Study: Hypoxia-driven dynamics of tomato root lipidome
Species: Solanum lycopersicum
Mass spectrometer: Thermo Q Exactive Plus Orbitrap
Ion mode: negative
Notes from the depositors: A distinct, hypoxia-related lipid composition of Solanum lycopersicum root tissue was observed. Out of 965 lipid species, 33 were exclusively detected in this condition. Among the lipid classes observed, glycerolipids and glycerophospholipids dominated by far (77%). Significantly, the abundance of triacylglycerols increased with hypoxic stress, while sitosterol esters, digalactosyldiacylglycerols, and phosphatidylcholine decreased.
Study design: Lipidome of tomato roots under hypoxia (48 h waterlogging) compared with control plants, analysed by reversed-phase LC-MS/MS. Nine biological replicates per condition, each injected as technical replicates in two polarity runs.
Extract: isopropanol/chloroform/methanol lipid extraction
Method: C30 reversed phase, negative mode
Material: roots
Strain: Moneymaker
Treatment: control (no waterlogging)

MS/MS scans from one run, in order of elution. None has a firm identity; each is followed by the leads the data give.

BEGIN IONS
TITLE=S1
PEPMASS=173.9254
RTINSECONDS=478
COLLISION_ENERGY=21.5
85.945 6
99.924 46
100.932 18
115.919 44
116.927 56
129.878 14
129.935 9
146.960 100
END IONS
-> Reads as inorganic or metal-containing ion. Estimated probability 0.80.

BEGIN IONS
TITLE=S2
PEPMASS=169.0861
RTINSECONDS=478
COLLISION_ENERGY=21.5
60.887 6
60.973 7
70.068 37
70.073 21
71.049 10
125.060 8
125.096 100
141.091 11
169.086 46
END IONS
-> Neutral losses: CO to 141.091, CO2 to 125.096.

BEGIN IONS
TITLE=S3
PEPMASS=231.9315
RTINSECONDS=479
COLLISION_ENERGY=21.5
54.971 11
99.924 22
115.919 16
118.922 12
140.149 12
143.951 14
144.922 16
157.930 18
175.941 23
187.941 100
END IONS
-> Reads as inorganic or metal-containing ion. Estimated probability 0.80.

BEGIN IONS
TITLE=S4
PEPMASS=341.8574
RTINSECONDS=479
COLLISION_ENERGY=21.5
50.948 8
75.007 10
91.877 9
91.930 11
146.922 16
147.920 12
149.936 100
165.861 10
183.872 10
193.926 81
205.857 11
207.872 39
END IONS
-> Reads as inorganic or metal-containing ion. Estimated probability 0.80.

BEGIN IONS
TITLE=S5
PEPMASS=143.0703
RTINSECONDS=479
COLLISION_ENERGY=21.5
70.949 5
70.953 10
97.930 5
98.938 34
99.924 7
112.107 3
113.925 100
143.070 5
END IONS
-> Reads as inorganic or metal-containing ion. Estimated probability 0.80. The spectrum may be mixed.

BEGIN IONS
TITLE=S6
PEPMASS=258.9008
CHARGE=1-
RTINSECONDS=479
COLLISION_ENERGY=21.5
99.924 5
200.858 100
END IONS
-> Reads as inorganic or metal-containing ion. This scan alone may not settle the call. Estimated probability 0.78.

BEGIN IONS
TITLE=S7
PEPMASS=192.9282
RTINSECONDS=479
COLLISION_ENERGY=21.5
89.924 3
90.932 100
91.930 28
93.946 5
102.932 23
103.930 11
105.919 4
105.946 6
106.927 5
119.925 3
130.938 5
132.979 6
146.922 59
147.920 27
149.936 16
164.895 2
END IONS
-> Reads as inorganic or metal-containing ion. Estimated probability 0.80.

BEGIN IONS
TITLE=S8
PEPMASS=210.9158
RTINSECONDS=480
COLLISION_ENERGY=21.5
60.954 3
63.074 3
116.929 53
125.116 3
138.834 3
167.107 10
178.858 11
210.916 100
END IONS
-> Reads as inorganic or metal-containing ion. Estimated probability 0.80.

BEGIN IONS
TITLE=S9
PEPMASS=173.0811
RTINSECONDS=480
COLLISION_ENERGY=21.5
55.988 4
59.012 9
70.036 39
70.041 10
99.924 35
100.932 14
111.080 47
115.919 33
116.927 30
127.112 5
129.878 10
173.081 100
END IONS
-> Reads as inorganic or metal-containing ion. This scan alone may not settle the call. Estimated probability 0.78.

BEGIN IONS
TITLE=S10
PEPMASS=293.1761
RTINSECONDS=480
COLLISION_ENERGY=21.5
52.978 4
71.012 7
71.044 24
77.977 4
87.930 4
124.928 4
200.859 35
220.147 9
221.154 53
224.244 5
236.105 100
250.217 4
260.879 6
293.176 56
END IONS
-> Ion formula C17H25O4-; adduct and structure open. This scan alone may not settle the call. Estimated probability 0.96. The spectrum may be mixed.
Peak formulas, by exact mass: 293.176 precursor | 236.105 C13H16O4-• | 221.154 C14H21O2- (loss of C3H4O2)

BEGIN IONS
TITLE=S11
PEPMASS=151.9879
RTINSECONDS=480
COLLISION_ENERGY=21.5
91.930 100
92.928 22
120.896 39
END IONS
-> Reads as inorganic or metal-containing ion. Estimated probability 0.80.

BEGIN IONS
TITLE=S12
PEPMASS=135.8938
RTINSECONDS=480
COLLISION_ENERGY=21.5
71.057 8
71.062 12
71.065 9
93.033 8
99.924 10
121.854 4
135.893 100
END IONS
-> Reads as inorganic or metal-containing ion. This scan alone may not settle the call. Estimated probability 0.78.

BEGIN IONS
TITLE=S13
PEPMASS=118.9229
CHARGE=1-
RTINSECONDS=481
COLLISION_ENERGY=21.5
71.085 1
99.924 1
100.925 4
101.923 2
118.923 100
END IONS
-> Reads as inorganic or metal-containing ion. Estimated probability 0.80.

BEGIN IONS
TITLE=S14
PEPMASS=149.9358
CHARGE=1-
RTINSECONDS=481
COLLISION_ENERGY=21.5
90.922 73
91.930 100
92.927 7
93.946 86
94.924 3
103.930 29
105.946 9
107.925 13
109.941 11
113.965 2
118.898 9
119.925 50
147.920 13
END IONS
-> Reads as inorganic or metal-containing ion. Estimated probability 0.80.

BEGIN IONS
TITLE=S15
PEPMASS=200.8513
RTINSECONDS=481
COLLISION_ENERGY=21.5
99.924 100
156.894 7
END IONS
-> Reads as inorganic or metal-containing ion. This scan alone may not settle the call. Estimated probability 0.78. The spectrum may be mixed.
